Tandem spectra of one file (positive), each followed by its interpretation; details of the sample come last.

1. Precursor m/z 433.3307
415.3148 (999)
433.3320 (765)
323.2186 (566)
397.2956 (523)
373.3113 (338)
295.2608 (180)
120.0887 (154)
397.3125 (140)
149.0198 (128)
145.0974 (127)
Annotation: Best ion formula, uncertain: C27H45O4+. Elutes at 33.3 min.

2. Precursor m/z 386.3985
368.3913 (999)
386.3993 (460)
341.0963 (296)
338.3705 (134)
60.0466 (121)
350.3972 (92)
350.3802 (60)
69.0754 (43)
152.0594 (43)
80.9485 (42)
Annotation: Best ion formula, uncertain: C24H52NO2+. (p = 0.87). Elutes at 33.5 min.
Fragment ions: 386.3993 = C24H52NO2+ (precursor); 368.3913 = C24H50NO+ (loss of H2O); 350.3802 = C24H48N+ (loss of 2 H2O)

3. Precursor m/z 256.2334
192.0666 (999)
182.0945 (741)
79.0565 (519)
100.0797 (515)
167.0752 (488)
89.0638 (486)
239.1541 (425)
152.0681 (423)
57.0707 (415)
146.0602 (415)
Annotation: Unassigned. Elutes at 33.5 min.

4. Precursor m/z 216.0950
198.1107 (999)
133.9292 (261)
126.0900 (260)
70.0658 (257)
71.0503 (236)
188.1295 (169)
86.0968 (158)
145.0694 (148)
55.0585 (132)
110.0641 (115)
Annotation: No confident match or formula. Elutes at 33.6 min.

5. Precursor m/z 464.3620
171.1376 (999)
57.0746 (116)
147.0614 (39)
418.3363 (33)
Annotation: [M+NH4]+ of C24H46O7; a weak lead is Tetraethylene glycol di(2-ethylhexanoate), CCCCC(CC)C(=O)OCCOCCOCCOCCOC(=O)C(CC)CCCC or something close to it. (p = 0.54). Elutes at 33.6 min.
Fragment ions: 171.1376 = C10H19O2+
Possible structures for C24H46O7 [M+NH4]+ (probability): Tetraethylene glycol di(2-ethylhexanoate), CCCCC(CC)C(=O)OCCOCCOCCOCCOC(=O)C(CC)CCCC, p=15%; CCCCCCCC(=O)OCCOCCOCCOCCOC(=O)C(CC)CCCC, p=4%; CC(C)CCCCC(=O)OCCOCCOCCOCCOC(=O)CCCCC(C)C, p=4%; other, p=77%

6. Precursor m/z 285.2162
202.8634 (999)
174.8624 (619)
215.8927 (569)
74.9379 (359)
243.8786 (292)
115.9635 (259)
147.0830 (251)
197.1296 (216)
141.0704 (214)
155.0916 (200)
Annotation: Not annotated. Elutes at 33.7 min.

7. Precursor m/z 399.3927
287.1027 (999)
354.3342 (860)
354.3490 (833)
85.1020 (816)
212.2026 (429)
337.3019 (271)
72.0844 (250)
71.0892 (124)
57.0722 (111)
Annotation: Losses from the precursor: C2H7N to 354.3342. By mass alone: 85.1020 C6H13+. Elutes at 33.7 min.

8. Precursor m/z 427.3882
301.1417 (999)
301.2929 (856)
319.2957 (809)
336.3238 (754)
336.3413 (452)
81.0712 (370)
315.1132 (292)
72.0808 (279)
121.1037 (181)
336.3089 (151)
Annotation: Losses from the precursor: C3H9NO2 to 336.3238. By mass alone: 81.0712 C6H9+, 72.0808 C4H10N+. Elutes at 33.7 min.

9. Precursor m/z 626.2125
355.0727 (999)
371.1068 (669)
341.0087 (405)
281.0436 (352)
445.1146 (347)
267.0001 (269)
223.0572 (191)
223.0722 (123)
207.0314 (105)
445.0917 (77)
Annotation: Reads as siloxane background ion. (p = 0.95). Elutes at 33.7 min.

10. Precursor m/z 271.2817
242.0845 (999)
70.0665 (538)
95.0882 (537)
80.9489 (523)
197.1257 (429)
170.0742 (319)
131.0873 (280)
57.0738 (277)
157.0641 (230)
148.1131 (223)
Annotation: By mass alone: 70.0665 C4H8N+. Often a marker: 70.0665 (proline immonium); isomers are possible. Elutes at 33.7 min.

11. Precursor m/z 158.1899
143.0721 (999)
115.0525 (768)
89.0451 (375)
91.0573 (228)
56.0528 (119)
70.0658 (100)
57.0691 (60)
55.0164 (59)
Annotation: By mass alone: 57.0691 C4H9+. Elutes at 33.8 min.

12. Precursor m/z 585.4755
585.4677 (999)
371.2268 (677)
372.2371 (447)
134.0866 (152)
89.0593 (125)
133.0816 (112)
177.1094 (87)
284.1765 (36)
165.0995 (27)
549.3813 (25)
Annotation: C30H66NO9+; most likely C30H62O9 as [M+NH4]+. No structure assigned. What was isolated is the M+1 isotope of that ion. (p = 0.76). Elutes at 33.9 min.

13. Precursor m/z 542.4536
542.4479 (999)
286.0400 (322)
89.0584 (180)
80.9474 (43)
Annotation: Best ion formula, uncertain: C28H62NO8+. What was isolated is the M+2 isotope of that ion. Elutes at 33.9 min.

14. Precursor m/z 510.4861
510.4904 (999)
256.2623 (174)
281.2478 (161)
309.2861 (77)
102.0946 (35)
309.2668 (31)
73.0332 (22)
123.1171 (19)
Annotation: Composition C32H64NO3+; not identified further. A better scan would help confirm this. (p = 0.90). Elutes at 34.0 min.
Fragment ions: 510.4904 = C32H64NO3+ (precursor); 281.2478 = C18H33O2+; 256.2623 = C16H34NO+; 123.1171 = C9H15+

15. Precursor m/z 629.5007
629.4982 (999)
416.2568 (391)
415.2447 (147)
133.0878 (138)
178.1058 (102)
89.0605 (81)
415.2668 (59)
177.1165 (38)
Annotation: Best ion formula, uncertain: C32H70NO10+. What was isolated is the M+1 isotope of that ion. Elutes at 34.0 min.

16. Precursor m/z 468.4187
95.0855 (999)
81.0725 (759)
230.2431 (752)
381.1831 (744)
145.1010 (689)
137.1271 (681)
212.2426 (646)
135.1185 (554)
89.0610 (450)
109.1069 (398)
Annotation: By mass alone: 145.1010 C11H13+, 95.0855 C7H11+, 89.0610 C4H9O2+. Often a marker: 89.0610 (polyethylene glycol unit); isomers are possible. Elutes at 34.1 min.

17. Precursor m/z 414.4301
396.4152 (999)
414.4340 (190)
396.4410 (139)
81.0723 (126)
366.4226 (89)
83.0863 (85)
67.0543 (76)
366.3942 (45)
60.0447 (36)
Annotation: Composition C26H56NO2+; not identified further. A better scan would help confirm this. Elutes at 34.2 min.

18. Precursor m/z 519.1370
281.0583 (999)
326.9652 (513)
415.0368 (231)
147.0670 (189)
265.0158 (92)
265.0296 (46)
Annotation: Reads as siloxane background ion. (p = 0.95). Elutes at 34.3 min.

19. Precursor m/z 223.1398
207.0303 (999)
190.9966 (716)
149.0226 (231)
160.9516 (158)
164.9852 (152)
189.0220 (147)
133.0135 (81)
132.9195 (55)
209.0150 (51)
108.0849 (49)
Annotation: Reads as siloxane background ion. (p = 0.95). Elutes at 34.4 min.

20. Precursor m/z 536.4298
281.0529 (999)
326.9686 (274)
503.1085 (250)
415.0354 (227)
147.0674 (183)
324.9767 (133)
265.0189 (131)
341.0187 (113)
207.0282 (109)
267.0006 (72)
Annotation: Reads as siloxane background ion. (p = 0.95). Elutes at 34.4 min.

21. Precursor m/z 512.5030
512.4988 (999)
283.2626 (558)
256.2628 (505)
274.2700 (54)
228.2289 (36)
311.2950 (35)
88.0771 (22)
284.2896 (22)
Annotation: Tentative formulas, best first: C32H66NO3+ 0.84. Assuming C32H66NO3+: fragments: 311.2950 C20H39O2+, 283.2626 C18H35O2+, 256.2628 C16H34NO+. Elutes at 34.4 min.

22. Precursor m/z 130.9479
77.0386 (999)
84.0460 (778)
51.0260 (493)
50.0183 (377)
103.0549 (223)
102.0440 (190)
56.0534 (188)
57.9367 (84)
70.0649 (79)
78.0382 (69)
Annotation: No confident match or formula. Elutes at 34.4 min.

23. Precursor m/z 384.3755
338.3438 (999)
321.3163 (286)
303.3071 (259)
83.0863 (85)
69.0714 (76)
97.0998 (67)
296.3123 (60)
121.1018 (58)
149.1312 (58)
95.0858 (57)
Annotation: By mass alone: 121.1018 C9H13+, 95.0858 C7H11+, 83.0863 C6H11+. Elutes at 34.5 min.

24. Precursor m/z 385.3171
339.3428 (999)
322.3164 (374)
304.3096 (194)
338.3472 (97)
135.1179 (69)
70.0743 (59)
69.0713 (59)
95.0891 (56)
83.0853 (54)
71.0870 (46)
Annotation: By mass alone: 135.1179 C10H15+, 83.0853 C6H11+. Elutes at 34.5 min.

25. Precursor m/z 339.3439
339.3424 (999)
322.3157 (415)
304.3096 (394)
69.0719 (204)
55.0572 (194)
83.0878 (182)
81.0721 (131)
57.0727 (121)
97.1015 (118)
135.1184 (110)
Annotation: Best ion formula, uncertain: C22H44NO+. What was isolated is the M+1 isotope of that ion. Elutes at 34.6 min.

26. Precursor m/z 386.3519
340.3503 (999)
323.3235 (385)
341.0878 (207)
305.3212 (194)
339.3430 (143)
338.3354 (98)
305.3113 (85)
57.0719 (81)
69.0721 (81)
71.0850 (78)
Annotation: By mass alone: 71.0850 C5H11+. Elutes at 34.6 min.

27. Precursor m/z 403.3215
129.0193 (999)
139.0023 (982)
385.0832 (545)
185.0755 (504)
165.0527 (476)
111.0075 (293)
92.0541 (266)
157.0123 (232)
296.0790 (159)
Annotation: By mass alone: 129.0193 C5H5O4+, 111.0075 C5H3O3+. Elutes at 34.6 min.

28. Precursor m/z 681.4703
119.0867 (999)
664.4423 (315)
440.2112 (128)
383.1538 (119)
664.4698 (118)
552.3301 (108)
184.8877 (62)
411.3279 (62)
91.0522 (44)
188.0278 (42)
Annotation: Losses from the precursor: NH3 to 664.4423. By mass alone: 119.0867 C9H11+. Elutes at 34.6 min.

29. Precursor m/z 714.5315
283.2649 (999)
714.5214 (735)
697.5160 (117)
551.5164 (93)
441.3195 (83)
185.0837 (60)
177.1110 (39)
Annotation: [M+NH4]+ of C36H72O12; a weak lead is CCCCCCCCCCCCCCCC(=O)OCCOCCOCCOCCOCCOCCOCCOCCOCCOCCO or something close to it. Class: Fatty Acyls. (p = 0.70). Elutes at 34.7 min.
Fragment ions: 283.2649 = C18H35O2+
Possible structures for C36H72O12 [M+NH4]+ (probability): CCCCCCCCCCCCCCCC(=O)OCCOCCOCCOCCOCCOCCOCCOCCOCCOCCO, p=70%; other, p=30%

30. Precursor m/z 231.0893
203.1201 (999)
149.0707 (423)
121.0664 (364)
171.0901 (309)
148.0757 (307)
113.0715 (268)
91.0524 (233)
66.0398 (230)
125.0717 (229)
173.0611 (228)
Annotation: By mass alone: 125.0717 C6H9N2O+, 113.0715 C5H9N2O+. Elutes at 34.7 min.

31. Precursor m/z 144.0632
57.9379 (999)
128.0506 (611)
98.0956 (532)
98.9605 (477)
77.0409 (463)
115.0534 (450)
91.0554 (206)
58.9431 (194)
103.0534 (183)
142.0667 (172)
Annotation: Unknown. Elutes at 34.7 min.

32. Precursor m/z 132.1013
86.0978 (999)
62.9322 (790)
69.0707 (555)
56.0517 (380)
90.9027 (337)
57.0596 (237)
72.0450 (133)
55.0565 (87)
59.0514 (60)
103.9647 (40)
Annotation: Composition C6H14NO2+; not identified further. A better scan would help confirm this. Much of the strong signal is not assigned to this ion. Elutes at 34.7 min.

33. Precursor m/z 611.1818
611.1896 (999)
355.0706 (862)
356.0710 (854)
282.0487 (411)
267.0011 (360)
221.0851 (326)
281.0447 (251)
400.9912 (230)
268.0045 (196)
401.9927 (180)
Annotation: Reads as siloxane background ion. A better scan would help confirm this. (p = 0.93). Elutes at 34.7 min.

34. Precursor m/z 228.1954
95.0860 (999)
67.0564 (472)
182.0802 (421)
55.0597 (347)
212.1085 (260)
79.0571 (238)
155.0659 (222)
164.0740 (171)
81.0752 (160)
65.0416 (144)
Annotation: Composition C13H26NO2+; not identified further. Much of the strong signal is not assigned to this ion. Elutes at 34.8 min.

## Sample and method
Source given for the study: vinegar
MS platform: Agilent 5977B,  TripleTOF5600
Sample metadata: material: commercial vinegar
Study: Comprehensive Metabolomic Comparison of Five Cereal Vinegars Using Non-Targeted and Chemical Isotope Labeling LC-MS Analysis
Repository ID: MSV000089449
